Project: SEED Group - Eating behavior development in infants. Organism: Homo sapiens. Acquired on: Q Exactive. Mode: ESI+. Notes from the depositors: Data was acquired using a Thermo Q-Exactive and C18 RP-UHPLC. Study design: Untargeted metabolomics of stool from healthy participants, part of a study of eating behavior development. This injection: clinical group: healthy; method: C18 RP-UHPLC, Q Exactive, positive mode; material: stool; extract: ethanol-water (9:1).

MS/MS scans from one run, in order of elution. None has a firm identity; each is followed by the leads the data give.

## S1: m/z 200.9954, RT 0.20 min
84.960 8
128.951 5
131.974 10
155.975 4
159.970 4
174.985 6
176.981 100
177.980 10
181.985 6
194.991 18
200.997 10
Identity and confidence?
Likely inorganic or metal-containing ion. (p = 0.80)

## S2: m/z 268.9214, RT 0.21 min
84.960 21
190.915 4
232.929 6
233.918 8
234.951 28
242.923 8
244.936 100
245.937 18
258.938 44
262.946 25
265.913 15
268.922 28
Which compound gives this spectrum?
Likely inorganic or metal-containing ion. (p = 0.80)

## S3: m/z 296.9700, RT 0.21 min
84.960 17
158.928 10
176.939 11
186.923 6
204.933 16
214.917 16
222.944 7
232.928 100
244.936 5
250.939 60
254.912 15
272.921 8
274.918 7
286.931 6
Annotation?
Likely inorganic or metal-containing ion. (p = 0.80)

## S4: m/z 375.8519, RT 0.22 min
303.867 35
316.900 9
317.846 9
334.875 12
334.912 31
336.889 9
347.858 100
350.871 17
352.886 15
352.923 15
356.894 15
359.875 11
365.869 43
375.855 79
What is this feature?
Likely inorganic or metal-containing ion. (p = 0.80)

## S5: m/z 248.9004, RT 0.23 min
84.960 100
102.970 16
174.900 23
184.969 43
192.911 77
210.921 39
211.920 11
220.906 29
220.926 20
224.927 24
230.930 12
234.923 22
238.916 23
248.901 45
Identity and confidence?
Likely inorganic or metal-containing ion. (p = 0.80)

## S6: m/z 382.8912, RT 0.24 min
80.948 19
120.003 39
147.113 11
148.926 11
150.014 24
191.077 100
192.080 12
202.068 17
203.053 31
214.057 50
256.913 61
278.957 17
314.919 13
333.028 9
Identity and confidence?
Likely inorganic or metal-containing ion. A better scan would help confirm this. (p = 0.57)

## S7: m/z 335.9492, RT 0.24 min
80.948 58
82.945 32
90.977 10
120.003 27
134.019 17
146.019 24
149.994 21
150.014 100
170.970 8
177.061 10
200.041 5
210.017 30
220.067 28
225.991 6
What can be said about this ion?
Likely inorganic or metal-containing ion. A better scan would help confirm this. (p = 0.78)

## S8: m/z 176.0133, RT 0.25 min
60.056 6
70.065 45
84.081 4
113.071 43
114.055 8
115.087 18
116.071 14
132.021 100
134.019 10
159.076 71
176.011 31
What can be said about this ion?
Likely calcium adduct ion: CaC6H6N3O+. A better scan would help confirm this. (p = 0.88)

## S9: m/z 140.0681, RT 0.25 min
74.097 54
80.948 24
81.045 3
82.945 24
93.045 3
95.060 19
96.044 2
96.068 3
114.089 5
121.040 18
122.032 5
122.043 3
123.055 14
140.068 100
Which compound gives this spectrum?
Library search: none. No formula scored well. Fragments with one fitting formula: 95.060 C5H7N2+.

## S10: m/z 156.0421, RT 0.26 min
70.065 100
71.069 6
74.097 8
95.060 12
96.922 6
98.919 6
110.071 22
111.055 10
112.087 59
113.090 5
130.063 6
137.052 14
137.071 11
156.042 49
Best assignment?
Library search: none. No formula scored well.

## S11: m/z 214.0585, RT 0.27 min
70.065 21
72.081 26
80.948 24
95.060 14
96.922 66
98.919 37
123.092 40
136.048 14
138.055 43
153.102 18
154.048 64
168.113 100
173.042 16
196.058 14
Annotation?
Best ion formula, uncertain: C6H13KN3O3+. Another ion of the same compound would help confirm this.

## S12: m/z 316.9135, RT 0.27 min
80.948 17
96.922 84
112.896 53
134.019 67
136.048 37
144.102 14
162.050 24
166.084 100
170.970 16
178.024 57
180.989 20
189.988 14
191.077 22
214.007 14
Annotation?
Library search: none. No formula scored well.

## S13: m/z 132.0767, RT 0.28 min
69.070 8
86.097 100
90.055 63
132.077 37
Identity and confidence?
Ion formula C4H10N3O2+; adduct and structure open. Much of the strong signal is not assigned to this ion.

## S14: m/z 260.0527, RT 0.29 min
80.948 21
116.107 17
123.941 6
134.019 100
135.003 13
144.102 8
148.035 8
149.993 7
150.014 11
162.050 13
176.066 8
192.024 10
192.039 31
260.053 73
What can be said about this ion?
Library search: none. No formula scored well.

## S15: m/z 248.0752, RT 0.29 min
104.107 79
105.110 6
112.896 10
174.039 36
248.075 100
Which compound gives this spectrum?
Best ion formula, uncertain: C8H11N5NaO3+. A better scan would help confirm this.

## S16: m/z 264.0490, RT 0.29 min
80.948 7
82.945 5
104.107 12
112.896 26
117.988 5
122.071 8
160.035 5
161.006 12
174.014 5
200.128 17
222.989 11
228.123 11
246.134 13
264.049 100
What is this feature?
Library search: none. No formula scored well.

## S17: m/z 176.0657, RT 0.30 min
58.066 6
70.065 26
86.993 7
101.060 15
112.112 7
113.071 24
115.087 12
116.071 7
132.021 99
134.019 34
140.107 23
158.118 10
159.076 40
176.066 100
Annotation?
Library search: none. No formula scored well. Neutral losses: C3H6 to 134.019. Fragments with one fitting formula: 113.071 C5H9N2O+.

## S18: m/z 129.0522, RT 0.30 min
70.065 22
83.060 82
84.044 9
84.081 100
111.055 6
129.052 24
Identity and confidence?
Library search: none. No formula scored well. Fragments with one fitting formula: 84.044 C4H6NO+, 83.060 C4H7N2+.

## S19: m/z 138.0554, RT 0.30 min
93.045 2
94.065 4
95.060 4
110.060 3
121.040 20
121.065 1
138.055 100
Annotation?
Best ion formula, uncertain: C7H8NO2+.

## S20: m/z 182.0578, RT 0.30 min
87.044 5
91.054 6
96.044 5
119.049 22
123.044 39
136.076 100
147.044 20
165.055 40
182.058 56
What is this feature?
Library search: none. No formula scored well. Fragments with one fitting formula: 123.044 C7H7O2+, 91.054 C7H7+.

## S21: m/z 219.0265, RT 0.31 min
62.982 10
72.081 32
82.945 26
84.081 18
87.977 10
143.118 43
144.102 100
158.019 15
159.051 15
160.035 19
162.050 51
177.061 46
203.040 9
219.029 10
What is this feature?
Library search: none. No formula scored well.

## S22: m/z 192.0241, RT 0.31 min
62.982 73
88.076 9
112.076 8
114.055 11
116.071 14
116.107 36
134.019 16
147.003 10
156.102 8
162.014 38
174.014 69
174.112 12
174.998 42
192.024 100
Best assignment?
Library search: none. No formula scored well. Neutral losses: NH3 to 174.998, H2O to 174.014, CH2O to 162.014, C5H7NO3 to 62.982.

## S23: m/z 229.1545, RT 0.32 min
60.081 3 C3H10N+
70.065 13 C4H8N+
100.076 5 C5H10NO+
114.066 4
116.071 3 C5H10NO2+
139.086 2 C7H11N2O+ loss of C4H10O2
142.086 15 C7H12NO2+ loss of C4H9NO
144.102 3 C7H14NO2+ loss of C4H7NO
155.129 2
162.050 11
166.048 3
170.970 2
211.107 3
229.154 100 C11H21N2O3+ (precursor)
What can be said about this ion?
Best ion formula, uncertain: C11H21N2O3+. (p = 0.61)

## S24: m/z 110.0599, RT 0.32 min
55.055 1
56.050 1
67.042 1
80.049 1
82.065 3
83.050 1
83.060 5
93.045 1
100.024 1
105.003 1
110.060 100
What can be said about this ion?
Best ion formula, uncertain: C6H8NO+.

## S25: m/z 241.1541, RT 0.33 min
90.055 6 C3H8NO2+
99.092 14 C5H11N2+
104.107 25 C5H14NO+
109.076 11 C6H9N2+
128.071 6 C6H10NO2+
137.046 6
138.055 6 C7H8NO2+
144.102 100 C7H14NO2+ loss of C5H7NO
151.123 6 C9H15N2+ loss of C3H6O3
166.072 13
166.086 8 C9H12NO2+ loss of C3H9NO
170.092 8
198.085 6
241.154 98 C12H21N2O3+ (precursor)
Which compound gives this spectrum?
Best ion formula, uncertain: C12H21N2O3+. (p = 0.59)

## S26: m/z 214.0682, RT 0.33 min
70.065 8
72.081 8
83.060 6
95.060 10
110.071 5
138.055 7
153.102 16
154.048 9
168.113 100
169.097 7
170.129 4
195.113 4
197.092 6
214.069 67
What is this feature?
Best ion formula, uncertain: C7H13NNaO5+. A better scan would help confirm this.

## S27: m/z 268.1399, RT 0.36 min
86.096 23 C5H12N+
118.086 5 C5H12NO2+
132.102 21 C6H14NO2+
137.046 100 C5H5N4O+
152.057 14 C5H6N5O+
Identity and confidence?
Likely formula C11H17N5O3 ([M+H]+, ion C11H18N5O3+). (p = 0.90)

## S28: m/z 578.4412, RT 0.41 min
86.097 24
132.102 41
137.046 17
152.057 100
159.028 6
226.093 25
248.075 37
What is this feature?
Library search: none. No formula scored well. Fragments with one fitting formula: 137.046 C5H5N4O+, 132.102 C6H14NO2+, 86.097 C5H12N+. Possible markers: 86.097 (leucine or isoleucine immonium).

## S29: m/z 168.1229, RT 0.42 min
89.060 100 C4H9O2+ loss of C2H9NO2
107.070 5 C4H11O3+ loss of C2H7NO
124.051 9
125.071 5
133.086 10
151.097 40 C6H15O4+ loss of NH3
Best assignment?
[M+NH4]+ of C6H14O4, probably Triethylene glycol, OCCOCCOCCO. Likely class: Organooxygen compounds. (p = 0.80).
Chance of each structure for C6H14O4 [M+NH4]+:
- Triethylene glycol, OCCOCCOCCO (80%)
- something else (20%)
